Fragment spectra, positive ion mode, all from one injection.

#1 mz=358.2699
86.0970 100 C5H12N+
123.0806 5 C8H11O+
146.1176 26 C7H16NO2+
152.0567 11
185.1649 79 C10H21N2O+ loss of C8H15NO3
213.1599 25 C11H21N2O2+ loss of C7H15NO2
254.2113 3
255.2148 13
259.2016 5 C13H27N2O3+ loss of C5H9NO
323.1483 4
Interpretation: [M+H]+ of C18H35N3O4; a weak lead is Leu-Leu-Ile, CCC(C)C(NC(=O)C(CC(C)C)NC(=O)C(N)CC(C)C)C(=O)O or something close to it. Likely class: Polypeptides. Confidence 0.50. Retention time: 337 s.

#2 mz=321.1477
79.0548 4 C6H7+
81.0705 7 C6H9+
83.0497 4 C5H7O+
93.0704 9 C7H9+
95.0497 3
95.0860 7 C7H11+
107.0859 3
111.1172 68 C8H15+
121.1014 12
126.0221 4 C2H8NO3S+ loss of C11H17NO2
136.0757 4
138.0913 7 C8H12NO+ loss of C5H13NO4S
139.1118 65 C9H15O+ loss of C4H10N2O4S
152.0706 5 C8H10NO2+ loss of C5H15NO3S
164.0706 24 C9H10NO2+ loss of C4H15NO3S
168.1383 23 C10H18NO+ loss of C3H7NO4S
196.0969 6 C10H14NO3+ loss of C3H11NO2S
196.1333 100 C11H18NO2+ loss of C2H7NO3S
257.1524 3
285.1479 4
303.1588 7
Interpretation: Best ion formula, uncertain: C13H25N2O5S+. Likely class: Carboxylic acids and derivatives. Confidence 0.70. Retention time: 349 s.
Candidates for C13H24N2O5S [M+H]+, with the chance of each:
CCCCCCC=CC(=O)NCC(=O)NCCS(=O)(=O)O (in silico): 14%
none of these: 86%

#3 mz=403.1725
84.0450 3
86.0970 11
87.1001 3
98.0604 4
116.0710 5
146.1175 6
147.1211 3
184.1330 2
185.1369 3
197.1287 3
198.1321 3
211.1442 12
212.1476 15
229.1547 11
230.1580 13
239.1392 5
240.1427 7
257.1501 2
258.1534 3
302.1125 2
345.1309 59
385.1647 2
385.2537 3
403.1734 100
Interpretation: Fragments with one fitting formula: 146.1175 C7H16NO2+, 116.0710 C5H10NO2+, 98.0604 C5H8NO+, 86.0970 C5H12N+, 84.0450 C4H6NO+. Often a marker: 86.0970 (leucine or isoleucine immonium); isomers are possible. No formula scored well. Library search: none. Retention time: 352 s.

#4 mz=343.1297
148.0039 100
205.0255 23 C4H10N2NaO4S+ loss of C9H14O
325.1164 4
343.1281 20 precursor
Interpretation: C13H24N2NaO5S+; most likely C13H24N2O5S as [M+Na]+. No structure assigned. Likely class: Carboxylic acids and derivatives. Confidence 0.86. Retention time: 354 s.
Candidates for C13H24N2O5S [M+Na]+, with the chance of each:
CCCCCCC=CC(=O)NCC(=O)NCCS(=O)(=O)O (in silico): 15%
none of these: 85%

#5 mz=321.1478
79.0548 3
81.0705 8 C6H9+
93.0704 11 C7H9+
95.0860 30 C7H11+
111.1172 73 C8H15+
121.1014 18
126.0221 4 C2H8NO3S+ loss of C11H17NO2
139.1118 43 C9H15O+ loss of C4H10N2O4S
168.1383 25 C10H18NO+ loss of C3H7NO4S
196.1332 100 C11H18NO2+ loss of C2H7NO3S
Interpretation: Best ion formula, uncertain: C13H25N2O5S+. Likely class: Carboxylic acids and derivatives. Confidence 0.70. Retention time: 354 s.
Candidates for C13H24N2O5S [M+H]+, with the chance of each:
CCCCCCC=CC(=O)NCC(=O)NCCS(=O)(=O)O (in silico): 14%
none of these: 86%

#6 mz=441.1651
325.1782 3
343.1879 42 C19H28NaO4+ loss of CH3ClO3
361.1986 33 C19H30NaO5+ loss of CHClO2
377.1047 10
387.1780 16
405.1885 100 C20H30NaO7+ loss of HCl
Interpretation: C20H31ClNaO7+; most likely C20H31ClO7 as [M+Na]+. No structure assigned. Confidence 0.87. Retention time: 357 s.

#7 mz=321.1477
79.0548 3
81.0705 6 C6H9+
93.0704 9 C7H9+
95.0860 20 C7H11+
111.1171 45 C8H15+
121.1014 12
126.0220 4 C2H8NO3S+ loss of C11H17NO2
139.1117 100 C9H15O+ loss of C4H10N2O4S
168.1382 23 C10H18NO+ loss of C3H7NO4S
196.1332 90 C11H18NO2+ loss of C2H7NO3S
Interpretation: Best ion formula, uncertain: C13H25N2O5S+. Likely class: Carboxylic acids and derivatives. Confidence 0.70. Retention time: 361 s.
Candidates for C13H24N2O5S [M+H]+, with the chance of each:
CCCCCCC=CC(=O)NCC(=O)NCCS(=O)(=O)O (in silico): 14%
none of these: 86%

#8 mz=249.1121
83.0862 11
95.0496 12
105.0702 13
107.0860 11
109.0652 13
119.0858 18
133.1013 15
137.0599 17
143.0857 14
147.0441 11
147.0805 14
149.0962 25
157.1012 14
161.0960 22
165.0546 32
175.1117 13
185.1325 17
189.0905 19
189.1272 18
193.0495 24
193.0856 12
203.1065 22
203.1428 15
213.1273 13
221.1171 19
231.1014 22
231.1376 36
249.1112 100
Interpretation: Mass differences fit H2O to 231.1014, CO to 221.1171, CH2O2 to 203.1065, C4H8 to 193.0495. Fragments with one fitting formula: 157.1012 C12H13+, 149.0962 C10H13O+, 143.0857 C11H11+, 119.0858 C9H11+, 109.0652 C7H9O+, 107.0860 C8H11+, 105.0702 C8H9+, 95.0496 C6H7O+, 83.0862 C6H11+. No formula scored well. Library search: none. Retention time: 362 s.

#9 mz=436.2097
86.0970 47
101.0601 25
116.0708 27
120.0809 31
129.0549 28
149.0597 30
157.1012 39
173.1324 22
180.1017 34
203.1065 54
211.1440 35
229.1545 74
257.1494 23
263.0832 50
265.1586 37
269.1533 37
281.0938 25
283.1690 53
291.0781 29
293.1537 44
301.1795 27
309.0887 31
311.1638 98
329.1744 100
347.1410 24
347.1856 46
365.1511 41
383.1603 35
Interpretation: Likely calcium adduct ion: CaC17H36N2O8+. Confidence 0.63. Retention time: 363 s.

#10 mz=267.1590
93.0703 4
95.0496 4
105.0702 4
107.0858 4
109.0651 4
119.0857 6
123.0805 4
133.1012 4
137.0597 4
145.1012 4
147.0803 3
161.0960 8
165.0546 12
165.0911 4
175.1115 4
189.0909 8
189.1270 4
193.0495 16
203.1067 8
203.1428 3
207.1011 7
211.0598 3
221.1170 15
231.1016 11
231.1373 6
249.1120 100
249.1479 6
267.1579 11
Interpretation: The ion is C15H23O4+. Some main peaks are unassigned, so the spectrum may be mixed. Retention time: 363 s.

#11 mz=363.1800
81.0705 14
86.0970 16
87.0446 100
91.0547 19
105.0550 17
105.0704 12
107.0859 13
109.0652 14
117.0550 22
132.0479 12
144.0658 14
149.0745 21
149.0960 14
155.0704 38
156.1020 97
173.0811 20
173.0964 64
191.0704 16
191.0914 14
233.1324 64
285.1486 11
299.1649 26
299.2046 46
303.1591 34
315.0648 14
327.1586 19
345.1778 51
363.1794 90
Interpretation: Mass differences fit 2 H2O to 327.1586, C2H4O2 to 303.1591, CH2O2 + H2O to 299.1649. Fragments with one fitting formula: 173.0811 C8H13O4+, 156.1020 C8H14NO2+, 155.0704 C8H11O3+, 149.0960 C10H13O+, 144.0658 C6H10NO3+, 117.0550 C5H9O3+, 109.0652 C7H9O+, 107.0859 C8H11+, 105.0704 C8H9+, 105.0550 C4H9O3+, 91.0547 C7H7+, 87.0446 C4H7O2+, 86.0970 C5H12N+, 81.0705 C6H9+. Often a marker: 91.0547 (benzyl or tropylium), 86.0970 (leucine or isoleucine immonium); isomers are possible. No formula scored well. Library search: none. Retention time: 366 s.

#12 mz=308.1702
87.0446 77 C4H7O2+
101.0601 100 C5H9O2+
105.0550 5 C4H9O3+
119.0705 89 C5H11O3+ loss of C8H15NO4
155.0702 39 C8H11O3+ loss of C5H15NO4
173.0808 25 C8H13O4+ loss of C5H13NO3
187.0964 12 C9H15O4+ loss of C4H11NO3
191.0913 8 C8H15O5+ loss of C5H11NO2
205.1070 30 C9H17O5+ loss of C4H9NO2
259.1177 4 C12H19O6+ loss of CH7NO
Interpretation: [M+NH4]+ of C13H22O7; best candidate, uncertain: COC(=O)CC(C)OC(=O)CC(C)OC(=O)CC(C)O. Likely class: Carboxylic acids and derivatives. Confidence 0.51. Retention time: 367 s.
Candidates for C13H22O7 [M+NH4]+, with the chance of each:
COC(=O)CC(C)OC(=O)CC(C)OC(=O)CC(C)O: 51%
none of these: 49%

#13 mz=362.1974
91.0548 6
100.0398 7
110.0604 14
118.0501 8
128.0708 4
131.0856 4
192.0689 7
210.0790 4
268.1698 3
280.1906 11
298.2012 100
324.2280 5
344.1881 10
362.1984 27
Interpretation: Best ion formula, uncertain: C20H28NO5+. Retention time: 368 s.

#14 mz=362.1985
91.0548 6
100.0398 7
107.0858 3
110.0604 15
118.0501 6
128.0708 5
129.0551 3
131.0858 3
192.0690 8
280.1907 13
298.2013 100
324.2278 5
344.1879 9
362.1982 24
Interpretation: Best ion formula, uncertain: C20H28NO5+. Retention time: 369 s.

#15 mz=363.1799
81.0705 6 C6H9+
85.0653 15 C5H9O+
87.0446 29 C4H7O2+
95.0497 7 C6H7O+
102.0378 9
105.0551 7 C4H9O3+
105.0704 7 C8H9+
114.0375 6
119.0860 6 C9H11+
131.0633 8
132.0478 13
149.0743 47
149.0941 6
155.0704 18 C8H11O3+
156.1020 100
159.0583 6
161.0962 6 C11H13O+
173.0810 10 C8H13O4+ loss of C12H14O2
173.0964 22 C12H13O+ loss of C8H14O5
233.1321 79 C18H17+ loss of C2H10O6
261.1276 13 C19H17O+ loss of CH10O5
285.1489 8 C18H21O3+ loss of C2H6O3
299.1645 13 C19H23O3+ loss of CH2O2 + H2O
299.2047 12
303.1594 13 C18H23O4+ loss of C2H4O2
327.1585 10 C20H23O4+ loss of 2 H2O
345.1826 49
363.1786 62 precursor
Interpretation: C20H27O6+; most likely C20H26O6 as [M+H]+. No structure assigned. Confidence 0.74. Retention time: 372 s.
Candidates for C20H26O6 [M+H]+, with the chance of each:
Enmein, C=C1C(=O)C23CC1CCC2C12COC(O)C1C(C)(C)C(O)CC2OC3=O: 14%
none of these: 86%

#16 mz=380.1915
86.0969 4
87.0447 100 C4H7O2+
105.0550 22 C4H9O3+
155.0703 77 C8H11O3+
173.0810 47 C8H13O4+
191.0914 28 C8H15O5+ loss of C8H15NO4
241.1061 6
259.1176 35 C12H19O6+ loss of C4H11NO3
277.1277 10 C12H21O7+ loss of C4H9NO2
299.1649 3
317.1754 3
327.1599 4
345.1711 9
363.1437 3
363.1850 5
Interpretation: Likely CC(O)CC(=O)OC(C)CC(=O)OC(C)CC(=O)OC(C)CC(=O)O (C16H26O9, [M+NH4]+). Confidence 0.70. Retention time: 374 s.
Candidates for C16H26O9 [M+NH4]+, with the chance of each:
CC(O)CC(=O)OC(C)CC(=O)OC(C)CC(=O)OC(C)CC(=O)O: 70%
none of these: 30%

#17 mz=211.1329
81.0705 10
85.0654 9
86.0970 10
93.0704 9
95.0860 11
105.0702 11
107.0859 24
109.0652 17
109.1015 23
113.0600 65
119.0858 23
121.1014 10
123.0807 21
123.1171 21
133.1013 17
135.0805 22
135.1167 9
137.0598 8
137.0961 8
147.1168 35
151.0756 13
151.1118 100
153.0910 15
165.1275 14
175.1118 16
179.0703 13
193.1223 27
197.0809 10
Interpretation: Mass differences fit H2O to 193.1223, 2 H2O to 175.1118, C2H4O2 to 151.1118, CH2O2 + H2O to 147.1168. Fragments with one fitting formula: 165.1275 C11H17O+, 151.1118 C10H15O+, 147.1168 C11H15+, 137.0961 C9H13O+, 135.1167 C10H15+, 135.0805 C9H11O+, 123.1171 C9H15+, 123.0807 C8H11O+, 119.0858 C9H11+, 113.0600 C6H9O2+, 109.1015 C8H13+, 109.0652 C7H9O+, 107.0859 C8H11+, 105.0702 C8H9+, 95.0860 C7H11+, 93.0704 C7H9+, 86.0970 C5H12N+, 85.0654 C5H9O+, 81.0705 C6H9+. No formula scored well. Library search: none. Retention time: 375 s.

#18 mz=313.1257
79.0549 4 C6H7+
81.0705 7 C6H9+
91.0547 5 C7H7+
93.0703 6 C7H9+
95.0498 6 C6H7O+
95.0859 5 C7H11+
97.0653 4 C6H9O+
105.0701 6 C8H9+
107.0858 5 C8H11+
109.0651 7 C7H9O+
119.0857 6 C9H11+ loss of C4H11NaO7
121.0650 5 C8H9O+ loss of C5H13NaO6
121.1014 5
123.0808 6 C8H11O+ loss of C5H11NaO6
131.0859 5 C10H11+ loss of C3H11NaO7
133.1011 5
135.0803 4 C9H11O+ loss of C4H11NaO6
149.0961 5 C10H13O+ loss of C3H9NaO6
151.0755 4 C9H11O2+ loss of C4H11NaO5
157.1011 5 C12H13+ loss of CH9NaO7
161.0960 5 C11H13O+ loss of C2H9NaO6
175.1118 4 C12H15O+ loss of CH7NaO6
199.1115 4
209.0787 34 C9H14NaO4+ loss of C4H8O3
213.0734 19 C8H14NaO5+ loss of C5H8O2
217.1226 4
277.1429 4
313.1255 100 precursor
Interpretation: C13H22NaO7+; most likely C13H22O7 as [M+Na]+. No structure assigned. A better scan would help confirm this. Confidence 0.83. Retention time: 376 s.

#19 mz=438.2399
79.0549 5 C6H7+
81.0705 4 C6H9+
86.0969 3
91.0548 8 C7H7+
93.0705 7 C7H9+
95.0497 4
95.0860 5 C7H11+
105.0700 4 C8H9+
107.0858 4
109.0652 4
119.0856 4 C9H11+
126.0553 10 C6H8NO2+
127.0309 3
131.0857 3
150.0547 4 C8H8NO2+
152.0707 26 C8H10NO2+
166.0860 3
175.0521 7
188.1433 4 C13H18N+
216.1386 4 C14H18NO+
234.1488 27 C14H20NO2+
313.1172 4
385.1627 3
388.2051 10
403.1767 4
406.2145 100 C24H28N3O3+ loss of CH4O
421.1903 4
438.2432 33 precursor
Interpretation: Best ion formula, uncertain: C25H32N3O4+. This spectrum alone may not be enough to confirm it. Confidence 0.64. Retention time: 378 s.
Candidates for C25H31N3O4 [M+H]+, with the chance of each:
Dicoumaroyl Spermidine, O=C(C=Cc1ccc(O)cc1)NCCCCNCCCNC(=O)C=Cc1ccc(O)cc1: 20%
O=C1CC(c2ccc(O)cc2)NCCCN(C(=O)C=Cc2ccc(O)cc2)CCCCN1: 7%
none of these: 73%

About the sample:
Source given for the study: environmental samples
Acquired on: Q Exactive
Material: seawater dissolved organic matter
Extract: PPL solid-phase extraction
Dataset: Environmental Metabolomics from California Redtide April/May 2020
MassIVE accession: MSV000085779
